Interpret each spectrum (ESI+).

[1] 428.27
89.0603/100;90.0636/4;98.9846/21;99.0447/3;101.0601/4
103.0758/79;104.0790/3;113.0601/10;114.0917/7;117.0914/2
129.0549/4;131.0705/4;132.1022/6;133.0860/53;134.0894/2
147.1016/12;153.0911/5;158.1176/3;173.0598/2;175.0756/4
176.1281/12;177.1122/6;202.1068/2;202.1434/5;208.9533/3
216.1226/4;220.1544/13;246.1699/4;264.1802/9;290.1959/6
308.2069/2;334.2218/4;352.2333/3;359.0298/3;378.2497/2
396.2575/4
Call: By mass alone: 132.1022 C6H14NO2+, 114.0917 C6H12NO+, 113.0601 C6H9O2+, 103.0758 C5H11O2+, 89.0603 C4H9O2+. RT 275 s.

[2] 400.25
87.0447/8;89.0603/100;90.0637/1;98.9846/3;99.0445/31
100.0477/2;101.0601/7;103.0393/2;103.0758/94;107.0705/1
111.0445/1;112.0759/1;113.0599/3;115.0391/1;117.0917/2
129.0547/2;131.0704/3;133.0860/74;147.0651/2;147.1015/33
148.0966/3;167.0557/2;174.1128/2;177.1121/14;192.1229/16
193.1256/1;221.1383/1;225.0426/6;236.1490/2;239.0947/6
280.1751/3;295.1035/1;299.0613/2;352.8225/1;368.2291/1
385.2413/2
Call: By mass alone: 103.0758 C5H11O2+, 101.0601 C5H9O2+, 99.0445 C5H7O2+, 89.0603 C4H9O2+, 87.0447 C4H7O2+. RT 271 s.

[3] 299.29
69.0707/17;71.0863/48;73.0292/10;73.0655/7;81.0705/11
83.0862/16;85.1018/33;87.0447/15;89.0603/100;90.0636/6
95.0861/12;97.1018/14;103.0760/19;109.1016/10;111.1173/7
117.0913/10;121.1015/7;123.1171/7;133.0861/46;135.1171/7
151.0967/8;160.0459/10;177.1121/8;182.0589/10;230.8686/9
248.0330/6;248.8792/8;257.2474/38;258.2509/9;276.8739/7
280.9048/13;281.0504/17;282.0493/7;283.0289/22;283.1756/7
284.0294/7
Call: By mass alone: 97.1018 C7H13+, 95.0861 C7H11+, 89.0603 C4H9O2+, 87.0447 C4H7O2+, 85.1018 C6H13+, 83.0862 C6H11+, 81.0705 C6H9+, 73.0655 C4H9O+, 73.0292 C3H5O2+, 71.0863 C5H11+, 69.0707 C5H9+. RT 268 s.

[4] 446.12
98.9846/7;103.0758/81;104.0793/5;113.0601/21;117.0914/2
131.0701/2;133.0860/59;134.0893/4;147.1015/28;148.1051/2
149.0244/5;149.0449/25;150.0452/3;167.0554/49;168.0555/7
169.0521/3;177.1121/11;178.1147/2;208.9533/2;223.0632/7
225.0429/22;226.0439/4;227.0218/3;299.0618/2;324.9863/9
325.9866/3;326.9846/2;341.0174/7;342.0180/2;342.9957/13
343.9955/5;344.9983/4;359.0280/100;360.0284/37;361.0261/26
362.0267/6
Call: By mass alone: 113.0601 C6H9O2+, 103.0758 C5H11O2+. RT 278 s.

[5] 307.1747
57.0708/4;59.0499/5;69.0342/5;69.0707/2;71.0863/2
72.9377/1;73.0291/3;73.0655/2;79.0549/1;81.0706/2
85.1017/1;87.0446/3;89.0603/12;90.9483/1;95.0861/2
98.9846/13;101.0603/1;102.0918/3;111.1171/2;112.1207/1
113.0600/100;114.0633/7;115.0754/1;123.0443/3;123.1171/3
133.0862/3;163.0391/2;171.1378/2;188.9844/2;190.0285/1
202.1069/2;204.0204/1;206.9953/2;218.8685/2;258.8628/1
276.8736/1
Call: By mass alone: 113.0600 C6H9O2+, 89.0603 C4H9O2+. RT 276 s.

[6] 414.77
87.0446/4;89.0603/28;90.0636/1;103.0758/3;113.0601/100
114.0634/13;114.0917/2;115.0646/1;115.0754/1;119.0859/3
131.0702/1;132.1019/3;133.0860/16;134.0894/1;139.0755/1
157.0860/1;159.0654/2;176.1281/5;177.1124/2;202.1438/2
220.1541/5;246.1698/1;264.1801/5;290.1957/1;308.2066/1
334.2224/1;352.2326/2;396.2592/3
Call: By mass alone: 113.0601 C6H9O2+, 89.0603 C4H9O2+. RT 272 s.

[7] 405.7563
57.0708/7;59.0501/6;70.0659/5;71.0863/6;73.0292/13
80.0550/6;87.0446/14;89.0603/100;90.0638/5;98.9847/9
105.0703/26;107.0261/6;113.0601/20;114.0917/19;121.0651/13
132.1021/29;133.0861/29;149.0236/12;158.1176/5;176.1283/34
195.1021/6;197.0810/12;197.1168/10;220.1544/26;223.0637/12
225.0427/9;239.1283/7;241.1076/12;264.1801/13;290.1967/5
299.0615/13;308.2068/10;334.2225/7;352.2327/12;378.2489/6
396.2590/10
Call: By mass alone: 121.0651 C8H9O+, 114.0917 C6H12NO+, 113.0601 C6H9O2+, 105.0703 C8H9+, 89.0603 C4H9O2+, 87.0446 C4H7O2+, 73.0292 C3H5O2+, 71.0863 C5H11+, 70.0659 C4H8N+, 59.0501 C3H7O+, 57.0708 C4H9+. RT 280 s.

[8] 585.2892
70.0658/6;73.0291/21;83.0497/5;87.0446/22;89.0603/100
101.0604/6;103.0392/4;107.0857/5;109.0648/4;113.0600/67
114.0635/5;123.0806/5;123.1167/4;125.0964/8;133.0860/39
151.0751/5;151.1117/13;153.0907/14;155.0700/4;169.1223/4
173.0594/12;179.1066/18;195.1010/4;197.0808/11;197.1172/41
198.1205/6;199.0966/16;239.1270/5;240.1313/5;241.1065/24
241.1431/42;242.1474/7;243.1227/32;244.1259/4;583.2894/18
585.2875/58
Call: By mass alone: 113.0600 C6H9O2+, 101.0604 C5H9O2+, 89.0603 C4H9O2+, 87.0446 C4H7O2+, 83.0497 C5H7O+, 73.0291 C3H5O2+, 70.0658 C4H8N+. RT 272 s.

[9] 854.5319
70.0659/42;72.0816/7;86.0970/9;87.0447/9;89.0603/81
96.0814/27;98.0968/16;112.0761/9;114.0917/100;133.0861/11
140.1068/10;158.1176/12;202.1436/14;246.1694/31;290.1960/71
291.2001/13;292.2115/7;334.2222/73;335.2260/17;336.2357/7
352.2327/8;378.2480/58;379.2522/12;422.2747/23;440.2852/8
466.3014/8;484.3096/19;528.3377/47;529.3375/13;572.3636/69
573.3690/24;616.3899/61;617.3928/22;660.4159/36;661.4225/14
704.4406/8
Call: By mass alone: 114.0917 C6H12NO+, 112.0761 C6H10NO+, 98.0968 C6H12N+, 96.0814 C6H10N+, 89.0603 C4H9O2+, 87.0447 C4H7O2+, 86.0970 C5H12N+, 72.0816 C4H10N+, 70.0659 C4H8N+. RT 277 s.

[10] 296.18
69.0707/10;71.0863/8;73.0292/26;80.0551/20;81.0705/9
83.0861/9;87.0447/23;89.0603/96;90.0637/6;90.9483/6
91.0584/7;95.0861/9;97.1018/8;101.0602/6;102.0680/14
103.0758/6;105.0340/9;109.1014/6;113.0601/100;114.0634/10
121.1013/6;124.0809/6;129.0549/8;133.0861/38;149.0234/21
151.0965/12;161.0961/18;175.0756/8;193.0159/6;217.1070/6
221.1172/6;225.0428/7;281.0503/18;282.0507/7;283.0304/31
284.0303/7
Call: By mass alone: 121.1013 C9H13+, 109.1014 C8H13+, 97.1018 C7H13+, 95.0861 C7H11+, 89.0603 C4H9O2+, 87.0447 C4H7O2+, 83.0861 C6H11+, 81.0705 C6H9+, 73.0292 C3H5O2+, 71.0863 C5H11+, 69.0707 C5H9+. RT 268 s.

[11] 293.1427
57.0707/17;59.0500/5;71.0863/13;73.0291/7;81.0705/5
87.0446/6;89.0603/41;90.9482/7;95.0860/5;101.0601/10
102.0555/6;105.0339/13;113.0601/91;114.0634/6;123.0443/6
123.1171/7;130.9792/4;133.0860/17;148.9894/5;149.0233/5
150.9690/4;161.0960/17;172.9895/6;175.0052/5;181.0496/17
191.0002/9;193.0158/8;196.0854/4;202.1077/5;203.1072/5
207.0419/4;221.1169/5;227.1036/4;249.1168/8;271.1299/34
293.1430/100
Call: By mass alone: 123.1171 C9H15+, 113.0601 C6H9O2+, 101.0601 C5H9O2+, 95.0860 C7H11+, 89.0603 C4H9O2+, 87.0446 C4H7O2+, 81.0705 C6H9+, 73.0291 C3H5O2+, 71.0863 C5H11+, 59.0500 C3H7O+, 57.0707 C4H9+. RT 277 s.

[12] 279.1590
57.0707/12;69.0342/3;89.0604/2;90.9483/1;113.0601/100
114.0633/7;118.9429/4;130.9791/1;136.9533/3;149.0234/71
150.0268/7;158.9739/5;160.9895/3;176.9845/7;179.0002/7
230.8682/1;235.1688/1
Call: By mass alone: 113.0601 C6H9O2+, 57.0707 C4H9+. RT 280 s.

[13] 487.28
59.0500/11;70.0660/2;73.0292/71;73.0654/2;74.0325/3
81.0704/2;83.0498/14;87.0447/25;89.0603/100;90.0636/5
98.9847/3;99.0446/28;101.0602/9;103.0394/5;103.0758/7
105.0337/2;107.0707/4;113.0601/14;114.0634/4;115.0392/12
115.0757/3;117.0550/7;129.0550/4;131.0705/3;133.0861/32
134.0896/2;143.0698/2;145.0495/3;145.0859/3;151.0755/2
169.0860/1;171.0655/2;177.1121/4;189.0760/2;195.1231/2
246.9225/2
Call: By mass alone: 117.0550 C5H9O3+, 115.0392 C5H7O3+, 113.0601 C6H9O2+, 103.0758 C5H11O2+, 103.0394 C4H7O3+, 101.0602 C5H9O2+, 99.0446 C5H7O2+, 89.0603 C4H9O2+, 87.0447 C4H7O2+, 83.0498 C5H7O+, 73.0292 C3H5O2+, 59.0500 C3H7O+. RT 269 s.

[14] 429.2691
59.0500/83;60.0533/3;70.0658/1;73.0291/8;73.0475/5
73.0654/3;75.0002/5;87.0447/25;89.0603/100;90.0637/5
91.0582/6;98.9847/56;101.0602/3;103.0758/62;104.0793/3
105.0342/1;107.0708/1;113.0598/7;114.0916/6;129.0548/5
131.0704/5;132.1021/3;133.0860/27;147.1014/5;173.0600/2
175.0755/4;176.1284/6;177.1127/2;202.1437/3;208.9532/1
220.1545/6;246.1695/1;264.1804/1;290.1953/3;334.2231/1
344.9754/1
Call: By mass alone: 114.0916 C6H12NO+, 103.0758 C5H11O2+, 89.0603 C4H9O2+, 87.0447 C4H7O2+, 73.0291 C3H5O2+, 59.0500 C3H7O+. RT 273 s.

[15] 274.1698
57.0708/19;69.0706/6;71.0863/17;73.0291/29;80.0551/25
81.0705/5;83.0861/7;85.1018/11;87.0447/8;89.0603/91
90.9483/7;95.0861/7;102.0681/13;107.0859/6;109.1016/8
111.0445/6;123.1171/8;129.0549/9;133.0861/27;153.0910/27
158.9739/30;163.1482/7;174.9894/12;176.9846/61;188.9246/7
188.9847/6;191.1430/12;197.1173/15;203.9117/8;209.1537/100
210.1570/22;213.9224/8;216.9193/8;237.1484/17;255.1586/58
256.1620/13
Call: By mass alone: 163.1482 C12H19+, 123.1171 C9H15+, 109.1016 C8H13+, 107.0859 C8H11+, 95.0861 C7H11+, 85.1018 C6H13+, 83.0861 C6H11+, 81.0705 C6H9+, 73.0291 C3H5O2+, 71.0863 C5H11+, 69.0706 C5H9+, 57.0708 C4H9+. RT 275 s.

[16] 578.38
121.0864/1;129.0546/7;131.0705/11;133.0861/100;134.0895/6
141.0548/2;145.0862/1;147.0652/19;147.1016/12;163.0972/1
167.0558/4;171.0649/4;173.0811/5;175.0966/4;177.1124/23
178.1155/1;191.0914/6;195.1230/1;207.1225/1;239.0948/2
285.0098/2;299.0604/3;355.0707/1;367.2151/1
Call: Unassigned. RT 267 s.

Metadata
Sample origin: Theonella swinhoei
Instrument: Q Exactive
Preparation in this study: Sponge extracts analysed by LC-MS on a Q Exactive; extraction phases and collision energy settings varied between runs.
Project: Theonella swinhoei (white chemotype)
